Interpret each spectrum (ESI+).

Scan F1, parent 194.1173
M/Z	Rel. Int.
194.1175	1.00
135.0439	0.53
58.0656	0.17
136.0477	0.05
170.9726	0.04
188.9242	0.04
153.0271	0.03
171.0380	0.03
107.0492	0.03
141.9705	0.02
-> [M]+ of C11H16NO2; best candidate, uncertain: (4-carboxyphenyl)methyl-trimethylazanium, C[N+](C)(C)Cc1ccc(C(=O)O)cc1. A better scan would help confirm this. RT 0.0 min.
Peak formulas, by exact mass: 58.0656 = C3H8N+; 107.0492 = C7H7O+ (loss of C4H9NO); 135.0439 = C8H7O2+ (loss of C3H9N); 194.1175 = precursor
Possible structures for C11H16NO2 [M]+ (probability): (4-carboxyphenyl)methyl-trimethylazanium, C[N+](C)(C)Cc1ccc(C(=O)O)cc1: 0.62; (3-carboxyphenyl)methyl-trimethylazanium, C[N+](C)(C)Cc1cccc(C(=O)O)c1: 0.03; other: 0.35

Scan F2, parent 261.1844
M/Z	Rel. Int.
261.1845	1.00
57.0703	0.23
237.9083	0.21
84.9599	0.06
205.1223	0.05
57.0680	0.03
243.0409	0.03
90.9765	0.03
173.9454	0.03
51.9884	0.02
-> Tentative composition C17H25O2+. RT 0.1 min.

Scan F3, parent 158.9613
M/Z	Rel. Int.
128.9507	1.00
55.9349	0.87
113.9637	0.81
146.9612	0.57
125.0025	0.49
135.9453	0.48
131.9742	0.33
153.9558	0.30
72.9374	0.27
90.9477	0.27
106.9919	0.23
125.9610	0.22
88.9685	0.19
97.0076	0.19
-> Reads as inorganic or metal-containing ion. RT 0.1 min.

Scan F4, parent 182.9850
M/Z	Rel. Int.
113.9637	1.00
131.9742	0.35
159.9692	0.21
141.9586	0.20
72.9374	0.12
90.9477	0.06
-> Reads as inorganic or metal-containing ion. RT 0.1 min.

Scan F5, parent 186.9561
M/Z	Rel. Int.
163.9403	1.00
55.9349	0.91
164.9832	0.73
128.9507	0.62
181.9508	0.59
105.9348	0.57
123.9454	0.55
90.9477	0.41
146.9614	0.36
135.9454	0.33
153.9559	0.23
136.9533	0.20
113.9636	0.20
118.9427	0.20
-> Reads as inorganic or metal-containing ion. RT 0.1 min.

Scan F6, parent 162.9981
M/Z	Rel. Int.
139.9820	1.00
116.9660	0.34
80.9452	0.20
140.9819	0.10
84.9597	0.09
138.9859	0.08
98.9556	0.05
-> Reads as inorganic or metal-containing ion. RT 0.1 min.

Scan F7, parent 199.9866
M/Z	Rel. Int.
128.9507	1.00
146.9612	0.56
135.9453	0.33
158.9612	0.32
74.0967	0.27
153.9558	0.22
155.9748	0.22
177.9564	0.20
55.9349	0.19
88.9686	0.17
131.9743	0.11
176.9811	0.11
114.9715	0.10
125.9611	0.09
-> Reads as inorganic or metal-containing ion. RT 0.1 min.

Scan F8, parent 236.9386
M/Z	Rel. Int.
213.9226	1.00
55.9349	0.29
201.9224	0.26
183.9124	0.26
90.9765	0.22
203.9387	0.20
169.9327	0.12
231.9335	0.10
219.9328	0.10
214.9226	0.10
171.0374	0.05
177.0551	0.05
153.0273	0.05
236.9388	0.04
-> Reads as inorganic or metal-containing ion. RT 0.1 min.

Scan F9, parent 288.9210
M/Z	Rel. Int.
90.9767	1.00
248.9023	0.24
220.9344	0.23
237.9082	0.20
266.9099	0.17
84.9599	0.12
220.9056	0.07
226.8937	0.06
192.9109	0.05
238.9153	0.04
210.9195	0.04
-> Reads as inorganic or metal-containing ion. RT 0.1 min.

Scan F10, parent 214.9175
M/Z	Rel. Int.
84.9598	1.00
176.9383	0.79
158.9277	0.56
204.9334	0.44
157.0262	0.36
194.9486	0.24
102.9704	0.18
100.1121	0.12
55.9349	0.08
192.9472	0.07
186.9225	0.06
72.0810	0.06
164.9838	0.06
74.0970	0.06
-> Reads as inorganic or metal-containing ion. RT 0.1 min.

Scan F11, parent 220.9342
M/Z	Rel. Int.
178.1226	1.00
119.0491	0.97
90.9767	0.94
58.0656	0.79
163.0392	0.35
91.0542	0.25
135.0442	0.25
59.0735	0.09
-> No confident formula. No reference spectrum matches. RT 0.2 min.

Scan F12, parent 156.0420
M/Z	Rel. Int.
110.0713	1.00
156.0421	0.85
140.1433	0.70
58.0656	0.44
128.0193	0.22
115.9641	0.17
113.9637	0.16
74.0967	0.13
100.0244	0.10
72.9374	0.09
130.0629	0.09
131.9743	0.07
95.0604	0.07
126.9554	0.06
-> Tentative composition C3H11NO4P+. The call may need more than this one scan. Much of the strong signal is not assigned to this ion. RT 0.2 min.

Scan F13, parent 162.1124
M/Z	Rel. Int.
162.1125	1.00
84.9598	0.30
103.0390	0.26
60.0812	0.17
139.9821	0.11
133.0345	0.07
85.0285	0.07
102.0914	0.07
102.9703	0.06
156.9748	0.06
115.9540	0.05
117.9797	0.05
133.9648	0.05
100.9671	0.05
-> The ion is C7H16NO3+. RT 0.3 min.

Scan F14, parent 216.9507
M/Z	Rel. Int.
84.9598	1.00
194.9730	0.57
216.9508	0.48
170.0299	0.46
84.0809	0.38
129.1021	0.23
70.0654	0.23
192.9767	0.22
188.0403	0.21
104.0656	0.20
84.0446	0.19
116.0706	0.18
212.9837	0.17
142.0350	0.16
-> No confident formula. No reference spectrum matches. RT 0.3 min.

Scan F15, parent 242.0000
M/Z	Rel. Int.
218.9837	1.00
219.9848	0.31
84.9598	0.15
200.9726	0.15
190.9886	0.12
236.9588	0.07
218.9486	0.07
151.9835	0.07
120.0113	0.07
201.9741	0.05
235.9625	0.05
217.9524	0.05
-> Reads as inorganic or metal-containing ion. RT 0.3 min.

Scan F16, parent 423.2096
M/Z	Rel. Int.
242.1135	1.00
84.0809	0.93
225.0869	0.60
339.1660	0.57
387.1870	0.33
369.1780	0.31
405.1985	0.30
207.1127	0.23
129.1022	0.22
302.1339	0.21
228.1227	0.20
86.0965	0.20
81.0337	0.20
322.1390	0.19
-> Likely formula C16H30N4O9 ([M+H]+, ion C16H31N4O9+). Likely class: Carboxylic acids and derivatives. RT 0.3 min.
Peak formulas, by exact mass: 81.0337 = C5H5O+; 84.0809 = C5H10N+; 86.0965 = C5H12N+; 129.1022 = C6H13N2O+; 207.1127 = C11H15N2O2+; 225.0869 = C10H13N2O4+; 228.1227 = C11H18NO4+; 242.1135 = C10H16N3O4+; 302.1339 = C12H20N3O6+; 322.1390 = C15H20N3O5+; 369.1780 = C16H25N4O6+ (loss of 3 H2O); 387.1870 = C16H27N4O7+ (loss of 2 H2O); 405.1985 = C16H29N4O8+ (loss of H2O)
Possible structures for C16H30N4O9 [M+H]+ (probability): NC(=O)CC(NC(=O)C(N)CCCCNCC(=O)C(O)C(O)C(O)CO)C(=O)O (in silico): 0.17; other: 0.83

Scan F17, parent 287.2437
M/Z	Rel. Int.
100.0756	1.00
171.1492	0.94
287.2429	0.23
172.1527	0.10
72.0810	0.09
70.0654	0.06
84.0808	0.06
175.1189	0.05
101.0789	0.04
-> Likely N1,N12-Diacetylspermine, CC(=O)NCCCNCCCCNCCCNC(C)=O (C14H30N4O2, [M+H]+). Likely class: Carboximidic acids and derivatives. RT 0.3 min.
Peak formulas, by exact mass: 70.0654 = C4H8N+; 72.0810 = C4H10N+; 84.0808 = C5H10N+; 100.0756 = C5H10NO+ from *CCCNC(C)=O; 171.1492 = C9H19N2O+ from *CCCCNCCCNC(C)=O; 175.1189 = C6H15N4O2+; 287.2429 = precursor
Possible structures for C14H30N4O2 [M+H]+ (probability): N1,N12-Diacetylspermine, CC(=O)NCCCNCCCCNCCCNC(C)=O: 0.72; other: 0.28

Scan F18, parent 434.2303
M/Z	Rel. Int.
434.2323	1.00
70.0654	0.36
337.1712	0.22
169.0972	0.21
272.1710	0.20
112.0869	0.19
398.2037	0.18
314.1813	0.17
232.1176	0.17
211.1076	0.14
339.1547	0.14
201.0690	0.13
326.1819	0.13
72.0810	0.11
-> Low-mass fragments fit 72.0810 C4H10N+, 70.0654 C4H8N+. Possible markers: 70.0654 (proline immonium). No confident formula. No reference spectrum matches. RT 0.3 min.

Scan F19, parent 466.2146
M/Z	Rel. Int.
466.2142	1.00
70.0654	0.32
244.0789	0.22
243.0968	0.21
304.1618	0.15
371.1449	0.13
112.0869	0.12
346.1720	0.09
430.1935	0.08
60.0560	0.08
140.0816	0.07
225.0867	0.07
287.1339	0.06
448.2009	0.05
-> Likely formula C17H31N5O10 ([M+H]+, ion C17H32N5O10+). Likely class: Carboxylic acids and derivatives. RT 0.3 min.
Peak formulas, by exact mass: 70.0654 = C4H8N+; 112.0869 = C5H10N3+; 140.0816 = C6H10N3O+; 225.0867 = C10H13N2O4+; 243.0968 = C10H15N2O5+; 304.1618 = C11H22N5O5+; 371.1449 = C16H23N2O8+ (loss of CH9N3O2); 430.1935 = C17H28N5O8+ (loss of 2 H2O); 448.2009 = C17H30N5O9+ (loss of H2O); 466.2142 = precursor
Possible structures for C17H31N5O10 [M+H]+ (probability): N=C(N)NCCCC(NCC(=O)C(O)C(O)C(O)CO)C(=O)NC(CCC(=O)O)C(=O)O (in silico): 0.10; NC(N)=NCCCC(NCC1(O)OCC(O)C(O)C1O)C(=O)NC(CCC(=O)O)C(=O)O (in silico): 0.07; other: 0.83

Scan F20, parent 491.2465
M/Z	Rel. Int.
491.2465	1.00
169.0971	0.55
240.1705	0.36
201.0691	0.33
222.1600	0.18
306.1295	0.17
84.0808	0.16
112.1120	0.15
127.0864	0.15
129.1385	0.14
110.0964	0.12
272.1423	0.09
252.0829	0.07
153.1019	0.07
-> Low-mass fragments fit 129.1385 C7H17N2+, 112.1120 C7H14N+, 110.0964 C7H12N+, 84.0808 C5H10N+. Possible markers: 84.0808 (lysine or pipecolate immonium). No confident formula. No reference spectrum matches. RT 0.3 min.

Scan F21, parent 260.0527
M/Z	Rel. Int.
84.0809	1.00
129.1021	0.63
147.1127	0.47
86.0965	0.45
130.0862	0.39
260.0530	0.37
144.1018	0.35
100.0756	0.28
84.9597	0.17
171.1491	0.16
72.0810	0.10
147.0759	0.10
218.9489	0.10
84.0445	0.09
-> Tentative composition C8H15KNO6+. This ion alone may not settle the call. RT 0.3 min.
Peak formulas, by exact mass: 72.0810 = C4H10N+; 84.0445 = C4H6NO+; 84.0809 = C5H10N+; 86.0965 = C5H12N+; 100.0756 = C5H10NO+; 130.0862 = C6H12NO2+; 260.0530 = precursor

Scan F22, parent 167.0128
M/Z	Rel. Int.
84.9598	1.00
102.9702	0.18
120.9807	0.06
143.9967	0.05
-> Reads as inorganic or metal-containing ion. RT 0.3 min.

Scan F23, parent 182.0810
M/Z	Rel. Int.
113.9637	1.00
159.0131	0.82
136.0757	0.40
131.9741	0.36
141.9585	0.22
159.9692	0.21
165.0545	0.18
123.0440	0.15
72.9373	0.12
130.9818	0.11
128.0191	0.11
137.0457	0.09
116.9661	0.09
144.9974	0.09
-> The ion is C9H12NO3+. Much of the strong signal is not assigned to this ion. RT 0.3 min.

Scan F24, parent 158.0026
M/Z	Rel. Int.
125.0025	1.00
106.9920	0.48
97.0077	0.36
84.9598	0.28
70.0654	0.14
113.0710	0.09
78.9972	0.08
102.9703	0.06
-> Likely calcium adduct ion: CaC6H4N3+. RT 0.3 min.

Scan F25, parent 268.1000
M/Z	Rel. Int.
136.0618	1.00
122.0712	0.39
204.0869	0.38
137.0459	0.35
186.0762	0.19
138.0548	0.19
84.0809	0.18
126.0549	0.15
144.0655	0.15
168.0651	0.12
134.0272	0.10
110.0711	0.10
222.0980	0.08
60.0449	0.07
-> Low-mass fragments fit 144.0655 C6H10NO3+, 84.0809 C5H10N+, 60.0449 C2H6NO+. Possible markers: 84.0809 (lysine or pipecolate immonium). No confident formula. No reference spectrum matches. RT 0.3 min.

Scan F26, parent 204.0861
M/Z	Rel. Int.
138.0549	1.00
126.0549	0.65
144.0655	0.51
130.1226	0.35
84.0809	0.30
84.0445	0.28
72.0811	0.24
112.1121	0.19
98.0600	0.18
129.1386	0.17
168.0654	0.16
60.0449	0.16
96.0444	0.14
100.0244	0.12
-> [M+H-H2O]+ of C8H15NO6; probably N-acetylglucosamine, CC(=O)NC1C(O)OC(CO)C(O)C1O or a near isomer. Likely class: Organooxygen compounds. RT 0.3 min.
Peak formulas, by exact mass: 60.0449 = C2H6NO+; 72.0811 = C4H10N+; 84.0445 = C4H6NO+; 84.0809 = C5H10N+; 96.0444 = C5H6NO+; 98.0600 = C5H8NO+; 126.0549 = C6H8NO2+ (loss of C2H6O3); 138.0549 = C7H8NO2+ (loss of CH6O3); 144.0655 = C6H10NO3+ (loss of C2H4O2); 168.0654 = C8H10NO3+ (loss of 2 H2O)
Possible structures for C8H15NO6 [M+H-H2O]+ (probability): N-acetylglucosamine, CC(=O)NC1C(O)OC(CO)C(O)C1O: 0.42; N-Acetyl-D-Mannosamine, CC(=O)NC(C=O)C(O)C(O)C(O)CO: 0.05; CC(=O)NC1C(O)C(O)OC(CO)C1O: 0.04; other: 0.49

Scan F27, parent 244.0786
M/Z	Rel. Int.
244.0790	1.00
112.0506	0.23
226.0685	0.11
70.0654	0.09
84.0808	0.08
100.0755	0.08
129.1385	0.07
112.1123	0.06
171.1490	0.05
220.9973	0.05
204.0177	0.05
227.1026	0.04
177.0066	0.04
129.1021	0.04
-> Likely formula C8H15NO6 ([M+Na]+, ion C8H15NNaO6+). A better scan would help confirm this. RT 0.3 min.
Peak formulas, by exact mass: 70.0654 = C4H8N+; 84.0808 = C5H10N+; 100.0755 = C5H10NO+; 226.0685 = C8H13NNaO5+ (loss of H2O); 244.0790 = precursor
Possible structures for C8H15NO6 [M+Na]+ (probability): N-acetylglucosamine, CC(=O)NC1C(O)OC(CO)C(O)C1O: 0.43; N-Acetyl-D-Mannosamine, CC(=O)NC(C=O)C(O)C(O)C(O)CO: 0.07; CN(C=O)C1C(O)OC(CO)C(O)C1O: 0.06; other: 0.44

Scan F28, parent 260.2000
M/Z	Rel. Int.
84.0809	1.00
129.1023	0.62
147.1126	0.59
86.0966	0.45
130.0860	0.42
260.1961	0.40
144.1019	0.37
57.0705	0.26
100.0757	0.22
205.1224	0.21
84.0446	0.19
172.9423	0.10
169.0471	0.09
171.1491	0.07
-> Low-mass fragments fit 86.0966 C5H12N+, 84.0809 C5H10N+, 84.0446 C4H6NO+, 57.0705 C4H9+. Possible markers: 86.0966 (leucine or isoleucine immonium), 84.0809 (lysine or pipecolate immonium), 84.0446 (glutamate or glutamine fragment). No confident formula. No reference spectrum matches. RT 0.3 min.

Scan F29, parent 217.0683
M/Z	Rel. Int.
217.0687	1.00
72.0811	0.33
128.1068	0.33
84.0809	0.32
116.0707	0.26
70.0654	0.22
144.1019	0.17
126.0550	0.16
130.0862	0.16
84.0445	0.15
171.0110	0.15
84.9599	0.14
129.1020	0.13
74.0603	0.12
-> Low-mass fragments fit 84.0445 C4H6NO+, 74.0603 C3H8NO+, 70.0654 C4H8N+. Possible markers: 84.0445 (glutamate or glutamine fragment), 70.0654 (proline immonium). No confident formula. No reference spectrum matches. RT 0.3 min.

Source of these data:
Organism: Mus musculus
MS platform: Q Exactive
Preparation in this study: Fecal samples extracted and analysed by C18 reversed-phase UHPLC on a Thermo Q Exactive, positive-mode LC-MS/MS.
Method: C18 RP UHPLC, Q Exactive, positive mode
Medium: high-fat diet
Latitude and longitude as deposited: 42.06 N, 87.67 W
Treatment: control (no sleep disruption)
Strain: C57BL/6N
Time: before sleep disruption
Material: feces
Study: ONR MouseStudy
Keywords: Sleep Disruption
Accession: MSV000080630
